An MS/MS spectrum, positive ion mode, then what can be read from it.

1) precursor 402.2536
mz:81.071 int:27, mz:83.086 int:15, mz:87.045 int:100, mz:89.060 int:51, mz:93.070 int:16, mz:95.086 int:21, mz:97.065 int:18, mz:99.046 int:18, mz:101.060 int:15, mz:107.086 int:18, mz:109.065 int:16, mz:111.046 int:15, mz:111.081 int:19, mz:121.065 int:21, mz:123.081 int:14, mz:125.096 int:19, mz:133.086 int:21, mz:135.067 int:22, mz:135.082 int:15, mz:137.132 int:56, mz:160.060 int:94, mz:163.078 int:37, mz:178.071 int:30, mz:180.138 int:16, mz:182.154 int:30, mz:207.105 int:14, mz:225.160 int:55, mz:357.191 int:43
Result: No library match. No formula scored well. Fragments with one fitting formula: 137.132 C10H17+, 111.081 C7H11O+, 109.065 C7H9O+, 107.086 C8H11+, 101.060 C5H9O2+, 97.065 C6H9O+, 95.086 C7H11+, 93.070 C7H9+, 89.060 C4H9O2+, 87.045 C4H7O2+, 83.086 C6H11+. Commonly read as 89.060 (polyethylene glycol unit), though other structures fit. tR 182 s.

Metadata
Source given for the study: environmental samples
MS platform: Q Exactive
Study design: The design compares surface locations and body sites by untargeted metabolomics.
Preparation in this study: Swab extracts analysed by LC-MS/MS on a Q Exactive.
Material: car surface swab
Area: back
Dataset: MS Human habitat Group 3
MassIVE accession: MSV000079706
